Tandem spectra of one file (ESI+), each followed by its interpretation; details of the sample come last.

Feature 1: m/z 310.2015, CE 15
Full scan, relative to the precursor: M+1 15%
- 103.0389 10 (C4H7O3+)
- 105.0701 64 (C8H9+)
- 107.0499 9 (C7H7O+)
- 107.0860 26 (C8H11+)
- 114.8586 12
- 115.0566 9
- 119.1343 9
- 121.1028 22
- 123.0804 8 (C8H11O+ (C9H17NO3 lost))
- 123.1170 77 (C9H15+ (C8H13NO4 lost))
- 129.0723 9
- 129.0785 9
- 131.0872 24
- 132.0890 8
- 133.1002 18 (C10H13+ (C7H15NO4 lost))
- 144.1025 82 (C7H14NO2+ (C10H14O2 lost))
- 149.0954 10 (C10H13O+ (C7H15NO3 lost))
- 151.1141 28
- 157.0493 17 (C7H9O4+ (C10H19N lost))
- 157.0834 8
- 209.8732 24
- 251.1289 29 (C14H19O4+ (C3H9N lost))
- 252.1311 15
- 252.2511 13
- 253.1431 45 (C14H21O4+ (C3H7N lost))
- 254.1460 17
- 283.7749 12
- 310.2007 100 (precursor)
ID: Tentative composition C17H28NO4+. Confidence 0.84. RT = 371 s

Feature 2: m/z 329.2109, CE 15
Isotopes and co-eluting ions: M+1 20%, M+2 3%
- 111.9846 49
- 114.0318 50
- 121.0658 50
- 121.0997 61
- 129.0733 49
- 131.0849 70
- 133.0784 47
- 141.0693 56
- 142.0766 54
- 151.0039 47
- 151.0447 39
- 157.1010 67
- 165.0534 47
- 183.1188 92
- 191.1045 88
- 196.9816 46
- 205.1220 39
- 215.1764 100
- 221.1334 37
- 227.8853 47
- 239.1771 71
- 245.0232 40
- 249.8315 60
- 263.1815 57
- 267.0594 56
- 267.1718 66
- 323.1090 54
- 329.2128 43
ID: Tentative composition C21H29O3+. Much of the strong signal is not assigned to this ion. RT = 381 s

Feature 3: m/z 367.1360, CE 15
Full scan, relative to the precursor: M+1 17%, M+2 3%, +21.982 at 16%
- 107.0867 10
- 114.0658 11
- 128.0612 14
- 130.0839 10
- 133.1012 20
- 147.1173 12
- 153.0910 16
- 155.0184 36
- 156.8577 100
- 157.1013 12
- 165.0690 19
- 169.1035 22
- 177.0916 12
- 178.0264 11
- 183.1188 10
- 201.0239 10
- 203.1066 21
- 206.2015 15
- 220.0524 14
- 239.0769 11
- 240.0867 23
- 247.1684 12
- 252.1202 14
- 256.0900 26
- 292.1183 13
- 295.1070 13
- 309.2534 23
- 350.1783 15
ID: Low-mass fragments fit 157.1013 C12H13+, 147.1173 C11H15+, 133.1012 C10H13+, 107.0867 C8H11+. RT = 384 s

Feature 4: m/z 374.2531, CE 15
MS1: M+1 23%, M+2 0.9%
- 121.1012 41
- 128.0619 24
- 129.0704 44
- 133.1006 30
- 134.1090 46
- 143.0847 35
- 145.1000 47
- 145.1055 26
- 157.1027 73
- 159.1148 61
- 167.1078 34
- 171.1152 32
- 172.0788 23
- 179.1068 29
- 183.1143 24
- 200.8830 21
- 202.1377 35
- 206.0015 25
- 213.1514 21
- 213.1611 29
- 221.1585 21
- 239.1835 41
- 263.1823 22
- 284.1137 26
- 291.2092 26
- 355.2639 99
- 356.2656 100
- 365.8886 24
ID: Tentative composition C19H36NO6+. Another ion of the same compound would help confirm this. Much of the strong signal is not assigned to this ion. RT = 375 s

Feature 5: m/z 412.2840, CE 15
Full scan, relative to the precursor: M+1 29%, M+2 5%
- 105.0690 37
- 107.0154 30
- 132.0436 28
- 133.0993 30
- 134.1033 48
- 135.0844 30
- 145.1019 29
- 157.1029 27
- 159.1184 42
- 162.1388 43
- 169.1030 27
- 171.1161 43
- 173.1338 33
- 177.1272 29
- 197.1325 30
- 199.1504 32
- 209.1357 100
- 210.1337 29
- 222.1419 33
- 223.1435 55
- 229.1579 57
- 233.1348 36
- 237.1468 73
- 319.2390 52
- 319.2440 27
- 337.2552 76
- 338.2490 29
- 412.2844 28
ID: Tentative composition C26H38NO3+. This scan alone may not settle the call. RT = 383 s

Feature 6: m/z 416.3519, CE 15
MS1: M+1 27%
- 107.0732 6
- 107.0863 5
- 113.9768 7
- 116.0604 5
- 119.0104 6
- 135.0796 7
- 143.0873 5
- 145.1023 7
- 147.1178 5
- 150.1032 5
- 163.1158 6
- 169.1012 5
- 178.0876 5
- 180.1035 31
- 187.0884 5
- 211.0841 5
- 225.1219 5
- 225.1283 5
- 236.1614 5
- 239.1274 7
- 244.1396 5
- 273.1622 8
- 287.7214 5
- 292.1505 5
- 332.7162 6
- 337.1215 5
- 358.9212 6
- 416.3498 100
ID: Tentative composition C27H46NO2+. RT = 372 s

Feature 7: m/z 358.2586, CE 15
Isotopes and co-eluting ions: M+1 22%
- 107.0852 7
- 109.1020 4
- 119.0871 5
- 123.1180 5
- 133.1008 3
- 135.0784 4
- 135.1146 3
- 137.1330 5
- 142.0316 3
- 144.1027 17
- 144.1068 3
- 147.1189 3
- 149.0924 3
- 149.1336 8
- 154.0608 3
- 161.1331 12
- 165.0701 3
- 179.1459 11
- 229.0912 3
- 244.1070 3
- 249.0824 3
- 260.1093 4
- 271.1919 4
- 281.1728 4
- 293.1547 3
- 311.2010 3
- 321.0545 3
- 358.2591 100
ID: Low-mass fragments fit 161.1331 C12H17+, 149.1336 C11H17+, 137.1330 C10H17+, 123.1180 C9H15+, 109.1020 C8H13+. RT = 381 s

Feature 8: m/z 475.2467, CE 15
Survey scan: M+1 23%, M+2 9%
- 131.0499 23 (C9H7O+)
- 138.0929 18 (C8H12NO+)
- 138.9685 13 (C2H3O5S+)
- 141.0707 81 (C11H9+)
- 155.1842 23
- 161.0611 15 (C10H9O2+)
- 169.0645 100
- 173.0599 35 (C11H9O2+)
- 175.0393 13 (C10H7O3+)
- 180.1011 21 (C10H14NO2+)
- 187.0370 25 (C3H11N2O5S+)
- 187.0753 50 (C12H11O2+)
- 197.0608 53
- 200.1138 14
- 215.0685 77 (C5H15N2O5S+)
- 215.0747 16 (C10H15O3S+)
- 223.0777 13 (C12H15O2S+)
- 225.0735 25
- 298.1298 13
- 298.1372 17
- 300.1540 17
- 300.1634 34 (C15H26NO3S+ (C7H13NO4 lost))
- 303.1504 36
- 310.0421 18
- 356.6674 19
- 393.4663 77
- 459.1595 38
- 475.2473 15 (precursor)
ID: Likely formula C22H38N2O7S ([M+H]+, ion C22H39N2O7S+). This scan alone may not settle the call. Confidence 0.76. RT = 376 s.
Chance of each structure for C22H38N2O7S [M+H]+: CCCCCC=CC(CC(=O)OC(CC(=O)[O-])C[N+](C)(C)C)SCC(NC(C)=O)C(=O)O (in silico) 0.12; not listed 0.88

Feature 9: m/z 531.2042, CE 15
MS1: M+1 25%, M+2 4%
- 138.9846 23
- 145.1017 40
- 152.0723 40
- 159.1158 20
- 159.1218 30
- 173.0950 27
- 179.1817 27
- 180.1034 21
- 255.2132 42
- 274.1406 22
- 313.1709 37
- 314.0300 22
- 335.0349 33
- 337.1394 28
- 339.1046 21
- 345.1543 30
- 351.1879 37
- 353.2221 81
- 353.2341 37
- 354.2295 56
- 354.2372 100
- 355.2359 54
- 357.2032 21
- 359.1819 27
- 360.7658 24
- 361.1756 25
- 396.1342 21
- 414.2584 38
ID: Tentative composition C22H36NaO13+. This scan alone may not settle the call. RT = 369 s

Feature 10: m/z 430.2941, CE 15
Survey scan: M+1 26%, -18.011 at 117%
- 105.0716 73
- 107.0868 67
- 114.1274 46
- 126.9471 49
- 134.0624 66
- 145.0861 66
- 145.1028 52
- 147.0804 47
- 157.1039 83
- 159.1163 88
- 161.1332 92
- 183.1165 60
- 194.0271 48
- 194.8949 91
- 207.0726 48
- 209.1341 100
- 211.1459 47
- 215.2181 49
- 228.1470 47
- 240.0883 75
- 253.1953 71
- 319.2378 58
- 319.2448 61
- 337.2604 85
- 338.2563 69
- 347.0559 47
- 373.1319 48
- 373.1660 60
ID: Tentative composition C26H40NO4+. This scan alone may not settle the call. Much of the strong signal is not assigned to this ion. RT = 384 s

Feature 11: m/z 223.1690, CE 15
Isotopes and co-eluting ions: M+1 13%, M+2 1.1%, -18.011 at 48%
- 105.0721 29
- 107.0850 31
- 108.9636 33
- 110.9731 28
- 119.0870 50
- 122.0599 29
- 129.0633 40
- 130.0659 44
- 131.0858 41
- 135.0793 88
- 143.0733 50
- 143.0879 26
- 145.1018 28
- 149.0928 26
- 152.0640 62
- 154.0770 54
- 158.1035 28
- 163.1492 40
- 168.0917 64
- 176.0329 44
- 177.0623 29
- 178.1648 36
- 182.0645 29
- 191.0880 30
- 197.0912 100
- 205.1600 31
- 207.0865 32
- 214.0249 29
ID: Tentative composition C14H23O2+. Much of the strong signal is not assigned to this ion. RT = 376 s

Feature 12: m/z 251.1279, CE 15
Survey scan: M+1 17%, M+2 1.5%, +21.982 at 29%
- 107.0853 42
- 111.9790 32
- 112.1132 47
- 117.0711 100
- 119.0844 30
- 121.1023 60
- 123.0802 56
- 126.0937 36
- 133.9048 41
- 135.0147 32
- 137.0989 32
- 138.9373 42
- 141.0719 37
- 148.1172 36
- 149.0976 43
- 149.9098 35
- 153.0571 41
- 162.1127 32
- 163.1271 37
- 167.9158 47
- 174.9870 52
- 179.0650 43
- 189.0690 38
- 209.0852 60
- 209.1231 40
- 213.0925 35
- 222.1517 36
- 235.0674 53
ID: Tentative composition C14H19O4+. Much of the strong signal is not assigned to this ion. RT = 372 s

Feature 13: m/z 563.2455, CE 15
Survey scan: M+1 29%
- 102.0546 3
- 106.0771 3
- 129.0746 3
- 148.0768 4
- 149.0986 7
- 199.0199 4 (C6H8NaO6+)
- 223.1482 4
- 230.0753 3
- 250.7928 6
- 255.2076 4
- 273.1302 3
- 275.1811 5 (C21H23+)
- 278.1279 3
- 311.9735 3
- 322.8429 4
- 327.1581 4
- 335.2381 4 (C24H31O+)
- 360.9446 3
- 384.2798 4
- 387.2042 18 (C19H31O8+ (C8H9NaO3 lost))
- 387.2134 100 (C21H32NaO5+ (C6H8O6 lost))
- 388.2173 44
- 389.1529 3
- 389.2231 8
- 432.1562 3
- 478.0826 3
- 506.2060 3
- 563.2394 45
ID: Tentative composition C27H40NaO11+. Confidence 0.65. RT = 379 s

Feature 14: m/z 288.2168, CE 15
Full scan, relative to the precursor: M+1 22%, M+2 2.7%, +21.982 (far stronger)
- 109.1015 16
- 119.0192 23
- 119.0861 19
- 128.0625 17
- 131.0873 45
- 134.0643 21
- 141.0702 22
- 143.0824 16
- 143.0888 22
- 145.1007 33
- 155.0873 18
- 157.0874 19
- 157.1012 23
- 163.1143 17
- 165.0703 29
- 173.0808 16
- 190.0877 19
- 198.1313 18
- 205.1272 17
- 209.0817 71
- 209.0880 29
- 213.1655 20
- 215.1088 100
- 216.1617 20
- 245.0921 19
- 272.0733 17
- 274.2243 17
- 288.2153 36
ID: Tentative composition C15H30NO4+. This spectrum alone may not be enough to confirm it. Much of the strong signal is not assigned to this ion. RT = 373 s

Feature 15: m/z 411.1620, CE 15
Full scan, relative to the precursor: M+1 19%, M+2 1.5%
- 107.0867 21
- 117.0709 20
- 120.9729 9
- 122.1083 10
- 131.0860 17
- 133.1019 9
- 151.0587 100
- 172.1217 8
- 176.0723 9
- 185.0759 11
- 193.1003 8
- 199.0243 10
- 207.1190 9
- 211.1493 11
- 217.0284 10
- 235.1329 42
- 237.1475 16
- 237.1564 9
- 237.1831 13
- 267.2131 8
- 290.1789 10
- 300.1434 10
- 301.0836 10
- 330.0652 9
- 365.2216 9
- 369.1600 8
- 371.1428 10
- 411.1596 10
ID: Neutral losses: C6H8O6 to 235.1329. Low-mass fragments fit 133.1019 C10H13+, 131.0860 C10H11+, 117.0709 C9H9+, 107.0867 C8H11+. RT = 380 s

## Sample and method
Mass spectrometer: Waters SYNAPT G2-S
